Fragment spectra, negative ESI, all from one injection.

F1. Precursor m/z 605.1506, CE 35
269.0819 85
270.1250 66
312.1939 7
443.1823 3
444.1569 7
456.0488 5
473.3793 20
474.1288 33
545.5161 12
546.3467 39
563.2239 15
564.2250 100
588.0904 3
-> Best ion formula, uncertain: C28H29O15-. Some main peaks are unassigned, so the spectrum may be mixed. RT 62.9 min.

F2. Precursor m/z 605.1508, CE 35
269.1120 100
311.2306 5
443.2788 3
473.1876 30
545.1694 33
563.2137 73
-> Best ion formula, uncertain: C28H29O15-. A better scan would help confirm this. Some main peaks are unassigned, so the spectrum may be mixed. RT 63.0 min.

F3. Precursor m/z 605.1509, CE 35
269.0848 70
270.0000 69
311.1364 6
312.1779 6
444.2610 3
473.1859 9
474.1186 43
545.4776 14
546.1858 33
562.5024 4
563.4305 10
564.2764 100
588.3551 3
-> Best ion formula, uncertain: C28H29O15-. Some main peaks are unassigned, so the spectrum may be mixed. RT 63.0 min.

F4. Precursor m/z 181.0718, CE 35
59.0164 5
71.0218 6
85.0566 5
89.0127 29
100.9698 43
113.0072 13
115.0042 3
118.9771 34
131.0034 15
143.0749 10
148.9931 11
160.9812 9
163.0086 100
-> Best ion formula, uncertain: C6H13O6-. A better scan would help confirm this. Some main peaks are unassigned, so the spectrum may be mixed. The spectrum may be mixed. RT 63.2 min.

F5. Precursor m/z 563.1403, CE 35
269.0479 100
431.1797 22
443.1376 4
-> Ion formula C26H27O14-; adduct and structure open. A better scan would help confirm this. RT 63.1 min.

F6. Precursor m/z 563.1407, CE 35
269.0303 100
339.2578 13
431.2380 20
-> Tentatively Apiin, O=c1cc(-c2ccc(O)cc2)oc2cc(OC3OC(CO)C(O)C(O)C3OC3OCC(O)(CO)C3O)cc(O)c12 or a related isomer (C26H28O14, [M-H]-). A better scan would help confirm this. Estimated probability 0.60. RT 62.8 min.
Chance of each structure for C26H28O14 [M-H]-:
  Schaftoside, O=c1cc(-c2ccc(O)cc2)oc2c(C3OCC(O)C(O)C3O)c(O)c(C3OC(CO)C(O)C(O)C3O)c(O)c12: 0.16
  Apiin, O=c1cc(-c2ccc(O)cc2)oc2cc(OC3OC(CO)C(O)C(O)C3OC3OCC(O)(CO)C3O)cc(O)c12: 0.05
  Isoschaftoside, O=c1cc(-c2ccc(O)cc2)oc2c(C3OC(CO)C(O)C(O)C3O)c(O)c(C3OCC(O)C(O)C3O)c(O)c12: 0.03
  other: 0.76
Peak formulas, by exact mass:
  269.0303 C11H9O8-

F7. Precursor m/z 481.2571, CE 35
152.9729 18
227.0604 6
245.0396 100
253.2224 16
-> Best ion formula, uncertain: C22H42O9P-. A better scan would help confirm this. RT 62.8 min.

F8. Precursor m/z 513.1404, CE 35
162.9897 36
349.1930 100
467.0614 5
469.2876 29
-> Ion formula C26H25O11-; adduct and structure open. A better scan would help confirm this. Some main peaks are unassigned, so the spectrum may be mixed. RT 62.8 min.

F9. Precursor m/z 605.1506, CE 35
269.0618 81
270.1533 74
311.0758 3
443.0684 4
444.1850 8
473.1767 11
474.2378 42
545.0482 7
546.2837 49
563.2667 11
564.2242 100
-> Best ion formula, uncertain: C28H29O15-. Some main peaks are unassigned, so the spectrum may be mixed. RT 62.9 min.

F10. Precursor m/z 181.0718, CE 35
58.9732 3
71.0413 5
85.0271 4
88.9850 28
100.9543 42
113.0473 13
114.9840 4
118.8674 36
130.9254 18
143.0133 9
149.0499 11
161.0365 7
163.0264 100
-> Ion formula C6H13O6-; adduct and structure open. A better scan would help confirm this. Some main peaks are unassigned, so the spectrum may be mixed. RT 63.2 min.

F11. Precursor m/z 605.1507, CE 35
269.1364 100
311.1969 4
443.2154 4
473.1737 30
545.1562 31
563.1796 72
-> Best ion formula, uncertain: C28H29O15-. A better scan would help confirm this. Some main peaks are unassigned, so the spectrum may be mixed. RT 63.1 min.

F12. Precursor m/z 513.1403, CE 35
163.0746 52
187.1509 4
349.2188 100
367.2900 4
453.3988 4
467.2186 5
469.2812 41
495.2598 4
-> Ion formula C26H25O11-; adduct and structure open. A better scan would help confirm this. Some main peaks are unassigned, so the spectrum may be mixed. RT 62.9 min.

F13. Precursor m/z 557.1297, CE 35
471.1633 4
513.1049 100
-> Ranked ion formulas (unconfirmed): C27H25O13- (score 0.75, explains 55%). If right, neutral C27H26O13, [M-H]-. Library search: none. RT 62.8 min.

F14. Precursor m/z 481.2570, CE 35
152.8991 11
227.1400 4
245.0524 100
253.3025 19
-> Best ion formula, uncertain: C22H42O9P-. RT 63.2 min.

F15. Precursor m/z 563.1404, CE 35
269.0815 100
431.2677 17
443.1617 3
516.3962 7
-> Ion C26H27O14-, likely [M-H]- of C26H28O14; structure open. A better scan would help confirm this. Estimated probability 0.76. RT 63.2 min.
Chance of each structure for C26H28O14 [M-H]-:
  Apiin, O=c1cc(-c2ccc(O)cc2)oc2cc(OC3OC(CO)C(O)C(O)C3OC3OCC(O)(CO)C3O)cc(O)c12: 0.15
  O=c1cc(OC2OC(CO)C(O)C(O)C2OC2OCC(O)(CO)C2O)cc2oc(-c3ccc(O)cc3)cc(O)c1-2: 0.04
  O=c1cc(-c2ccc(O)cc2)oc2cc(OC3OC(CO)C(OC4OCC(O)(CO)C4O)C(O)C3O)cc(O)c12: 0.04
  lucidin 3-O-beta-primveroside, O=C1c2ccccc2C(=O)c2c1cc(OC1OC(COC3OCC(O)C(O)C3O)C(O)C(O)C1O)c(CO)c2O: 0.03
  other: 0.74
Peak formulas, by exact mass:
  269.0815 C16H13O4-

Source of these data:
Listed for the study as a whole: Petroselinum crispum, blank sample
MS platform: LTQ-FT (Thermo Fisher Scientific)
Run details: organism: Petroselinum crispum; cultivar: Paramount; treatment: greenhouse grown, 34S labeled
Dataset: LC-MS analysis of parsley
